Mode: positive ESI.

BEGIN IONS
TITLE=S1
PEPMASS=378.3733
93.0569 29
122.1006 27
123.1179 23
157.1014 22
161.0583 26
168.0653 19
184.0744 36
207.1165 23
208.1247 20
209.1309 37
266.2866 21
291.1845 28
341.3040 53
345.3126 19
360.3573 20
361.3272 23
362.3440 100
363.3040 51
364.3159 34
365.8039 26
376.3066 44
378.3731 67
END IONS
By mass alone: 157.1014 C12H13+, 123.1179 C9H15+. Formula: undetermined. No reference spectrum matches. It comes off at 9.9 min.

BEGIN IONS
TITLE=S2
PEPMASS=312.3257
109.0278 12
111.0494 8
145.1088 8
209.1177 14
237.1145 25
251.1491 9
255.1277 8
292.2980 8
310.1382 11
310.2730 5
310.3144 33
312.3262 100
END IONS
Ion formula probably C20H42NO+. It comes off at 10.7 min.

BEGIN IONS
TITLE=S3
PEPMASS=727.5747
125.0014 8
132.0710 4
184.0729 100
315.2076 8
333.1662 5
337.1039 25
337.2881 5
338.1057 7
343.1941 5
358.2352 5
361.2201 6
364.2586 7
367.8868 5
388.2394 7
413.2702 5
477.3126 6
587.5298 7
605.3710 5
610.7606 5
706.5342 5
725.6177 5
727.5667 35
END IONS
Ion C41H80N2O6P+, likely [M+H]+ of C41H79N2O6P; structure open. Class: Sphingolipids. (p = 0.78). It comes off at 10.4 min.
Fragment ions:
- 125.0014: C2H6O4P+
- 184.0729: C5H15NO4P+
- 358.2352: C15H37NO6P+
- 477.3126: C23H46N2O6P+

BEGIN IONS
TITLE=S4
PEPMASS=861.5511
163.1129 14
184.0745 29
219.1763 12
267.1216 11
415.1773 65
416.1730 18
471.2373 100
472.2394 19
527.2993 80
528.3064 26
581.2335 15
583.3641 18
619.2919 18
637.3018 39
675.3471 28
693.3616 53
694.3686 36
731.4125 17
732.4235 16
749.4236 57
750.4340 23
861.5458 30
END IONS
By mass alone: 163.1129 C11H15O+. Formula: undetermined. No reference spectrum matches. It comes off at 10.8 min.

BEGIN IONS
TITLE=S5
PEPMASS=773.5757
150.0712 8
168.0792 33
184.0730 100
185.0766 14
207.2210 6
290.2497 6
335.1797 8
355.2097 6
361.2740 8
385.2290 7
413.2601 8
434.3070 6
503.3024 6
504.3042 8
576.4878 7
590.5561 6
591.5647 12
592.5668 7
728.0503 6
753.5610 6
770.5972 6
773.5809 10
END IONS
Tentatively the lipid PC 34:3 (C42H78NO8P, [M+NH4]+). A better scan would help confirm this. (p = 0.55). It comes off at 9.9 min.
Fragment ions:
- 168.0792: C5H15NO3P+
- 184.0730: C5H15NO4P+
- 290.2497: C19H32NO+
- 361.2740: C23H37O3+
- 434.3070: C22H45NO5P+
- 592.5668: C38H74NO3+
- 773.5809: C42H82N2O8P+ (precursor)

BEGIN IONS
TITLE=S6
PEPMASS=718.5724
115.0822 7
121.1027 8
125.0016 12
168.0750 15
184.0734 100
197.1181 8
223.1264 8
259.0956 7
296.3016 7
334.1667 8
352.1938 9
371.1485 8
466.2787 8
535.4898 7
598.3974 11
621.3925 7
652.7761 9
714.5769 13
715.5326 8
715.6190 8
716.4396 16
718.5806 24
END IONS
Ion formula probably C40H81NO7P+. Class: Glycerophospholipids. (p = 0.81). It comes off at 10.1 min.
Fragment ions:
- 121.1027: C9H13+
- 184.0734: C5H15NO4P+
- 197.1181: C11H17O3+
- 718.5806: C40H81NO7P+ (precursor)

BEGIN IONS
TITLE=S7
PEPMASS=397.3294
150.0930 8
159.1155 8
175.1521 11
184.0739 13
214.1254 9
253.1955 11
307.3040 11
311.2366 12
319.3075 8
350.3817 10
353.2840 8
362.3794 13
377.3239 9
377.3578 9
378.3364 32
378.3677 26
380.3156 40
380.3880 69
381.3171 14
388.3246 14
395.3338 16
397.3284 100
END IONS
Precursor loses HF to 377.3239. By mass alone: 150.0930 C9H12NO+. Formula: undetermined. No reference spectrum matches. It comes off at 10.1 min.

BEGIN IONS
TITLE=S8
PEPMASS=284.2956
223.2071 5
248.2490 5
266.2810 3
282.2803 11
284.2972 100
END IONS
The ion is C18H38NO+. It comes off at 10.6 min.

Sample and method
Sample origin: Tunicata
Instrument: Bruker Maxis qTOF
Preparation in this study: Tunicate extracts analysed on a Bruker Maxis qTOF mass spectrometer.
This injection: material: tunicate extract; setting: South Africa marine collection; method: Bruker Maxis qTOF
Project: South African Tunicate Collection
Accession: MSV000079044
